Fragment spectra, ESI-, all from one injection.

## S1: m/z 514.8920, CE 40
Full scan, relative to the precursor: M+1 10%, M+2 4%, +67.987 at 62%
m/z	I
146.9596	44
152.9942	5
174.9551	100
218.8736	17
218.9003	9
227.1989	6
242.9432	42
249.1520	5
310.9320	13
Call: Likely inorganic or metal-containing ion. RT = 8.0 min

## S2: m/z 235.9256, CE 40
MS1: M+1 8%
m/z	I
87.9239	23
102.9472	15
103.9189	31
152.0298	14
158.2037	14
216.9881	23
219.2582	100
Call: Likely inorganic or metal-containing ion. A better scan would help confirm this. RT = 8.0 min

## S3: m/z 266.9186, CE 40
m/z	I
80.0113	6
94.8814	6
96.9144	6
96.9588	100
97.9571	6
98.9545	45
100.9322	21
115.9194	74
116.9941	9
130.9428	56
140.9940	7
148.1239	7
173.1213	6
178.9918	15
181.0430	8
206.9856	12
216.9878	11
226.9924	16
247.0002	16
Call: Likely inorganic or metal-containing ion. The spectrum may be mixed. RT = 8.0 min

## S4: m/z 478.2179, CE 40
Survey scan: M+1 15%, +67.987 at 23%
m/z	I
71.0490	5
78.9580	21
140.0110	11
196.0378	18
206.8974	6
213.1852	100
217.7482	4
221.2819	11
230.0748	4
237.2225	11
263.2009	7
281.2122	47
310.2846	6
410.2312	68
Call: Best ion formula, uncertain: C19H38NNaO9P-. This ion alone may not settle the call. RT = 8.0 min.
Assigned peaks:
- 71.0490 C4H7O-
- 78.9580 O3P-
- 213.1852 C13H25O2-
- 237.2225 C16H29O-
- 263.2009 C17H27O2-
- 281.2122 C17H29O3- loss of C2H9NNaO6P
- 410.2312 C18H37NO7P- loss of CHNaO2

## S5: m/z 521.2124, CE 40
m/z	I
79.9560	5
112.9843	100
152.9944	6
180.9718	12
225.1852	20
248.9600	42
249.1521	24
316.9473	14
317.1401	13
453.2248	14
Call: A weak lead: LPG 14:1, C20H39O9P, [M-H+HCOONa]-. This ion alone may not settle the call. The spectrum may be mixed. RT = 8.0 min.
Assigned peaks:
- 112.9843 C2H2NaO4-
- 225.1852 C14H25O2-
- 248.9600 CH7NaO11P-
- 453.2248 C20H38O9P- loss of CHNaO2

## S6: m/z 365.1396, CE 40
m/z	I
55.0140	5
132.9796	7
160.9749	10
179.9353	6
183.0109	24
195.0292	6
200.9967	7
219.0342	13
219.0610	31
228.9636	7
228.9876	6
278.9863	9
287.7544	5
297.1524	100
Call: Best ion formula, uncertain: C17H26NaO5S-. Class: Benzene and substituted derivatives. This ion alone may not settle the call. The spectrum may be mixed. RT = 8.0 min.
Assigned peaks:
- 183.0109 C8H7O3S- loss of C9H19NaO2
- 195.0292 C9H7O5- loss of C8H19NaS
- 297.1524 C16H25O3S- loss of CHNaO2

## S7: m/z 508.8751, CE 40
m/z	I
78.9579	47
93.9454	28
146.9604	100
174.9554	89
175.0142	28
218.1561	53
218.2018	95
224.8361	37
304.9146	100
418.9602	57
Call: Likely inorganic or metal-containing ion. The spectrum may be mixed. RT = 8.1 min

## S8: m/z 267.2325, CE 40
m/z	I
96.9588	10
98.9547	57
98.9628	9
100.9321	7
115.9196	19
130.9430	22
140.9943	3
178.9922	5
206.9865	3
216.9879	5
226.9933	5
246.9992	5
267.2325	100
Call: Ion formula C17H31O2-; adduct and structure open. A better scan would help confirm this. The spectrum may be mixed. RT = 8.1 min

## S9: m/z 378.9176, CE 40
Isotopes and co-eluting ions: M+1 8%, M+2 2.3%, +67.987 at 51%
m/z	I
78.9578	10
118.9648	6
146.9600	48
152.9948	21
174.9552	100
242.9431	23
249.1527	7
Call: Likely inorganic or metal-containing ion. RT = 8.1 min

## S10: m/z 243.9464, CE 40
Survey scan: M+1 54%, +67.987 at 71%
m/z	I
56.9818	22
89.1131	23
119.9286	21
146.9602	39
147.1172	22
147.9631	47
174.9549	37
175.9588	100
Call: Likely inorganic or metal-containing ion. RT = 8.1 min

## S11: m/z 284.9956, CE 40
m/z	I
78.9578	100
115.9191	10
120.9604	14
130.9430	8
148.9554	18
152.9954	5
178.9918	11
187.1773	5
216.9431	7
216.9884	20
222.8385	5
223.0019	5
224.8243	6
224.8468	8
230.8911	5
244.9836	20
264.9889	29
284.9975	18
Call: Likely inorganic or metal-containing ion. The spectrum may be mixed. RT = 8.1 min

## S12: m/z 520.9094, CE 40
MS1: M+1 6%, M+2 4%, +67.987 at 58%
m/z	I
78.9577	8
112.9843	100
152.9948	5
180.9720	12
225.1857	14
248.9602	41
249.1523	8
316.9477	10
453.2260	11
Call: Likely inorganic or metal-containing ion. RT = 8.1 min

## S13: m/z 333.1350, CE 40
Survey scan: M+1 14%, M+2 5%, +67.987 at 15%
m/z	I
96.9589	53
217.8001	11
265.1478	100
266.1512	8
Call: [M-H+HCOONa]- of C12H26O4S; probably Dodecyl sulfate, CCCCCCCCCCCCOS(=O)(=O)O or a near isomer. Class: Organic sulfuric acids and derivatives. This ion alone may not settle the call. RT = 8.1 min.
Assigned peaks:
- 96.9589 HO4S-
- 265.1478 C12H25O4S- loss of CHNaO2

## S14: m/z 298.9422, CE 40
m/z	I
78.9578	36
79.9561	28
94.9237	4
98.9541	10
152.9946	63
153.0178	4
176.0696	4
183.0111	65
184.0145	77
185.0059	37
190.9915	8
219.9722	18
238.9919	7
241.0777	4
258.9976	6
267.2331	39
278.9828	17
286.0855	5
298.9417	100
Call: Likely inorganic or metal-containing ion. A better scan would help confirm this. The spectrum may be mixed. RT = 8.1 min

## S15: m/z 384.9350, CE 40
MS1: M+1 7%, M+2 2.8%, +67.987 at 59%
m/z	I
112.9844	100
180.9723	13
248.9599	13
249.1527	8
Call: Reads as salt cluster ion (C6O6F9Na2-). RT = 8.1 min

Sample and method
Species: Edwardsiella tarda
Instrument: Agilent 6470A
Sample: strain: ATCC 15947; material: Bacterial cells; time: 5 h; medium: M9 minimal medium; treatment: control (no arginine); chromatography: Normal phase; Agilent ZORBAX Eclipse Plus C18 (100 x 2.1 mm, 3.5 µm)
Project: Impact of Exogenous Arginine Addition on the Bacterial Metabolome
